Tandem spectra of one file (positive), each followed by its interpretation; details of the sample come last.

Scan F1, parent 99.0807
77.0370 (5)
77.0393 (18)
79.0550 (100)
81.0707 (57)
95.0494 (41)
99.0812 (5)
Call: Neutral losses: H2O to 81.0707. C6H11O+; most likely C6H10O as [M+H]+. No structure assigned. Eluted at 0.6 min.

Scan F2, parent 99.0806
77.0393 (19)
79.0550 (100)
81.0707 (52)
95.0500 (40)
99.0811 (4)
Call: Neutral losses: H2O to 81.0707. C6H11O+; most likely C6H10O as [M+H]+. No structure assigned. Eluted at 0.5 min.

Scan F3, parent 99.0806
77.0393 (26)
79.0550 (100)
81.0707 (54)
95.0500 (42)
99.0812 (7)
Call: Neutral losses: H2O to 81.0707. C6H11O+; most likely C6H10O as [M+H]+. No structure assigned. Eluted at 0.9 min.

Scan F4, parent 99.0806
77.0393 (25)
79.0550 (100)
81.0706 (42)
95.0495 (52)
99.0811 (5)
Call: Neutral losses: H2O to 81.0706. C6H11O+; most likely C6H10O as [M+H]+. No structure assigned. Eluted at 0.9 min.

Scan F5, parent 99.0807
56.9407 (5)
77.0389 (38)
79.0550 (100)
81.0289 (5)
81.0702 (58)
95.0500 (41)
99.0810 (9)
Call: Neutral losses: H2O to 81.0702. C6H11O+; most likely C6H10O as [M+H]+. No structure assigned. Eluted at 1.3 min.

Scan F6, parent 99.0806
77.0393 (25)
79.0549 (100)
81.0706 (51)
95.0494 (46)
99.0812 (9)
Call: Neutral losses: H2O to 81.0706. C6H11O+; most likely C6H10O as [M+H]+. No structure assigned. Eluted at 1.0 min.

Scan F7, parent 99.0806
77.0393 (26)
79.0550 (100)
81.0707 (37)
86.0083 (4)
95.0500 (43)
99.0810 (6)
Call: Neutral losses: H2O to 81.0707. C6H11O+; most likely C6H10O as [M+H]+. No structure assigned. Eluted at 1.2 min.

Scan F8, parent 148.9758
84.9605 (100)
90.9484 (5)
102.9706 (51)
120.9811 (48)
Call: Likely inorganic or metal-containing ion. Estimated probability 0.80. Eluted at 0.6 min.

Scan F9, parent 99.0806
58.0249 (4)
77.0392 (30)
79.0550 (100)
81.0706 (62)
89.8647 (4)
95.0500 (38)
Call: Neutral losses: H2O to 81.0706. C6H11O+; most likely C6H10O as [M+H]+. No structure assigned. Eluted at 0.7 min.

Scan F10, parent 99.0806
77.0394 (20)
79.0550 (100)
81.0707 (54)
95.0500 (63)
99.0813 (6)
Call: Neutral losses: H2O to 81.0707. C6H11O+; most likely C6H10O as [M+H]+. No structure assigned. Eluted at 1.1 min.

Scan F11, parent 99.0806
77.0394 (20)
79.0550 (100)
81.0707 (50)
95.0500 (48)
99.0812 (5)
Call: Neutral losses: H2O to 81.0707. C6H11O+; most likely C6H10O as [M+H]+. No structure assigned. Eluted at 1.0 min.

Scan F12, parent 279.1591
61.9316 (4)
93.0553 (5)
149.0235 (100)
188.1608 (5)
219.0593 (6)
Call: C16H23O4+; most likely C16H22O4 as [M+H]+. No structure assigned. Likely class: Benzene and substituted derivatives. Estimated probability 0.85. Eluted at 0.8 min.
Chance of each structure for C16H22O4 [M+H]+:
- 34% Dibutyl phthalate, CCCCOC(=O)c1ccccc1C(=O)OCCCC
- 8% Diisobutyl phthalate, CC(C)COC(=O)c1ccccc1C(=O)OCC(C)C
- 6% Octyl hydrogen phthalate, CCCCCCCCOC(=O)c1ccccc1C(=O)O
- 52% none of these

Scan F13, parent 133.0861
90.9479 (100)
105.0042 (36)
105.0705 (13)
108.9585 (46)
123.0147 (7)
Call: C6H13O3+; most likely C6H12O3 as [M+H]+. No structure assigned. Some main peaks are unassigned, so the spectrum may be mixed. Eluted at 0.5 min.

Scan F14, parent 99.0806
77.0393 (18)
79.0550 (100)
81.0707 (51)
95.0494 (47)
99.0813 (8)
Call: Neutral losses: H2O to 81.0707. C6H11O+; most likely C6H10O as [M+H]+. No structure assigned. Eluted at 0.5 min.

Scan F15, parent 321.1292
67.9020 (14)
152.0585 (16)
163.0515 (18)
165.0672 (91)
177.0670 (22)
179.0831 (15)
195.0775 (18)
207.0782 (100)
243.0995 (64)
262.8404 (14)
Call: The ion is C12H21N2O8+. This scan alone may not settle the call. Eluted at 0.8 min.

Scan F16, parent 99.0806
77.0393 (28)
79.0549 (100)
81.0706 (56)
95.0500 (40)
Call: Neutral losses: H2O to 81.0706. C6H11O+; most likely C6H10O as [M+H]+. No structure assigned. Eluted at 0.7 min.

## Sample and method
MS platform: Thermo Fusion
Material: metabolite standards
Run type: standard
Data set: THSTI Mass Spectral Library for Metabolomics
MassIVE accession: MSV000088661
